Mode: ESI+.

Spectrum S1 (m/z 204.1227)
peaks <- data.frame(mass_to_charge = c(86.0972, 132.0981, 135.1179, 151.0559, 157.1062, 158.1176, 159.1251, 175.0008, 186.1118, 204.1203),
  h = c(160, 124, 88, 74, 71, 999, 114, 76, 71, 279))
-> Composition C9H18NO4+; not identified further. Class: Carboxylic acids and derivatives. A better scan would help confirm this. Estimated probability 0.98. Elutes at 160 s.
Peak formulas, by exact mass: 86.0972: C5H12N+ | 158.1176: C8H16NO2+ | 186.1118: C9H16NO3+

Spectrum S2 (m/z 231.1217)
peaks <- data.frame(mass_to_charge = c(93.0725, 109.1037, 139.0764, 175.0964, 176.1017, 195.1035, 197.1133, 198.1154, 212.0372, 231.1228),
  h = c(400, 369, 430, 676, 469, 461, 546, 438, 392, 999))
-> Best ion formula, uncertain: C11H19O5+. A better scan would help confirm this. Much of the strong signal is not assigned to this ion. Elutes at 162 s.

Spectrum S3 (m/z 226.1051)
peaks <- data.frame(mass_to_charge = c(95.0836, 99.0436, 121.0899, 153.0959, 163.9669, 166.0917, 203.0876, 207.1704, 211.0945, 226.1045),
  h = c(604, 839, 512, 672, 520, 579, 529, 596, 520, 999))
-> Composition C9H17NNaO4+; not identified further. Another ion of the same compound would help confirm this. Elutes at 162 s.

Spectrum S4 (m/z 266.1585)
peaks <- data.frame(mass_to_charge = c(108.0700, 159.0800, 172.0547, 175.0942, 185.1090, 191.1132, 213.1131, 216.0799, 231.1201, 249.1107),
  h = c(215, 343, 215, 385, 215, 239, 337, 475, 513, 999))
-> Best ion formula, uncertain: C11H24NO6+. A better scan would help confirm this. Much of the strong signal is not assigned to this ion. Elutes at 164 s.

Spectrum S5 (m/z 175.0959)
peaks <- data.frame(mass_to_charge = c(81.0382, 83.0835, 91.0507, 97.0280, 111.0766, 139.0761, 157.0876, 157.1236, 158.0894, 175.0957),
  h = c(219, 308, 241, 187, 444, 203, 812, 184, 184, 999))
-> Composition C8H15O4+; not identified further. A better scan would help confirm this. Elutes at 164 s.

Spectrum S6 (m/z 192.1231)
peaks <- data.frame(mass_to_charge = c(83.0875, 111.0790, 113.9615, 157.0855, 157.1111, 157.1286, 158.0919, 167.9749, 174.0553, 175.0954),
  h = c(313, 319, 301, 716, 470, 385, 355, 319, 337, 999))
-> Best ion formula, uncertain: C8H18NO4+. Elutes at 165 s.

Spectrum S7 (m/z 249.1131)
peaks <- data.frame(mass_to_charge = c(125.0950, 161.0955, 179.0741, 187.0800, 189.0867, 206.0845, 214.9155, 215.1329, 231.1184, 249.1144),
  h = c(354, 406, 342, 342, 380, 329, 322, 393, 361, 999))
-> Best ion formula, uncertain: C14H17O4+. Much of the strong signal is not assigned to this ion. Elutes at 165 s.

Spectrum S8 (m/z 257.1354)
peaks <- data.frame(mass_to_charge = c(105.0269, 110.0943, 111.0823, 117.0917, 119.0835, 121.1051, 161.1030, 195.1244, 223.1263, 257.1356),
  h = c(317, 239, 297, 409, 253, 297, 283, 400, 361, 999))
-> No formula scored well. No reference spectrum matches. Elutes at 166 s.

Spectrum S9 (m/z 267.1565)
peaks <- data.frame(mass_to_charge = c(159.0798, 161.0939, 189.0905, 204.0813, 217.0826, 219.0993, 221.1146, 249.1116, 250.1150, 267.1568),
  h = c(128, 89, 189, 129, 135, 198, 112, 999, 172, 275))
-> Best ion formula, uncertain: C15H23O4+. A better scan would help confirm this. Much of the strong signal is not assigned to this ion. Elutes at 166 s.

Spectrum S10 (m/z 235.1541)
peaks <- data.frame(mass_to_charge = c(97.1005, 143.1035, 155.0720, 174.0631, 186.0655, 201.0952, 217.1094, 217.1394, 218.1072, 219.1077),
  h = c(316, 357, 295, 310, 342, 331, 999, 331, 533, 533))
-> Low-mass fragments fit 97.1005 C7H13+. No formula scored well. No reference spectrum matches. Elutes at 166 s.

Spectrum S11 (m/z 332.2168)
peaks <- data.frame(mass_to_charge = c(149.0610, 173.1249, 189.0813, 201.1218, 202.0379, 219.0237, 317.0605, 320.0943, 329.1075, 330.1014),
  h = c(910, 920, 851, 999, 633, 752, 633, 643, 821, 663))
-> Best ion formula, uncertain: C15H30N3O5+. This spectrum alone may not be enough to confirm it. Much of the strong signal is not assigned to this ion. Elutes at 167 s.

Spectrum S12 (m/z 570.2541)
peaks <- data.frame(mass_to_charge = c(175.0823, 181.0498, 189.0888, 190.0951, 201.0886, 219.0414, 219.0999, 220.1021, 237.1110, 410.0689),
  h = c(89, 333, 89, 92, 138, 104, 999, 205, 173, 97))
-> Ion C27H40NO12+, likely [M+NH4]+ of C27H36O12; structure open. Estimated probability 0.74. Elutes at 168 s.
Structure candidates for C27H36O12 [M+NH4]+, most likely first: COc1cc2c(cc1O)C(c1cc(OC)c(O)c(OC)c1)C(CO)C(COC1OC(CO)C(O)C(O)C1O)C2: 0.18 | 5'-Methoxyisolariciresinol 3alpha-O-beta-glucopyranoside, COc1cc2c(cc1O)C(c1cc(OC)c(O)c(OC)c1)C(COC1OC(CO)C(O)C(O)C1O)C(CO)C2: 0.17 | none of these: 0.65
Peak formulas, by exact mass: 181.0498: C9H9O4+ | 219.0999: C13H15O3+ | 237.1110: C13H17O4+

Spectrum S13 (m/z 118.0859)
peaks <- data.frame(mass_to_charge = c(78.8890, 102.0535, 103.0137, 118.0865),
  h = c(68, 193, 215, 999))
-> Best ion formula, uncertain: C5H12NO2+. Elutes at 168 s.

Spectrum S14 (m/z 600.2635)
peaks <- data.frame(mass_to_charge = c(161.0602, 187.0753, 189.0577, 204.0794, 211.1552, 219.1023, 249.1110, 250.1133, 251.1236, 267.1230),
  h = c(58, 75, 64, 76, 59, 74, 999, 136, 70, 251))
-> Tentatively Lyoniresinol 9'-glucoside, COc1cc(C2c3c(cc(OC)c(O)c3OC)CC(CO)C2COC2OC(CO)C(O)C(O)C2O)cc(OC)c1O or a related isomer (C28H38O13, [M+NH4]+). Estimated probability 0.61. Elutes at 169 s.
Structure candidates for C28H38O13 [M+NH4]+, most likely first: Lyoniresinol 9'-glucoside, COc1cc(C2c3c(cc(OC)c(O)c3OC)CC(CO)C2COC2OC(CO)C(O)C(O)C2O)cc(OC)c1O: 0.61 | Lyoniresinol 9-glucoside, COc1cc(C2c3c(cc(OC)c(O)c3OC)CC(COC3OC(CO)C(O)C(O)C3O)C2CO)cc(OC)c1O: 0.16 | none of these: 0.23
Peak formulas, by exact mass: 161.0602: C10H9O2+ | 187.0753: C12H11O2+ | 204.0794: C15H10N+ | 219.1023: C13H15O3+ | 249.1110: C14H17O4+ | 267.1230: C14H19O5+

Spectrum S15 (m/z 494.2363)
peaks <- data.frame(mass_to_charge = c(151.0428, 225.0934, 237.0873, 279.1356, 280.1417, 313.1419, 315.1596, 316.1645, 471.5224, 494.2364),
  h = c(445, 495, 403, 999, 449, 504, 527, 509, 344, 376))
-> Best ion formula, uncertain: C25H36NO9+. A better scan would help confirm this. Elutes at 169 s.

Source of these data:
Sample origin: Homo sapiens
Mass spectrometer: maXis
Time: week 9
Material: skin swab, Arm
Clinical group: healthy
Treatment: personal products resumed
Method: C18 positive ESI, maXis Q-TOF
Project: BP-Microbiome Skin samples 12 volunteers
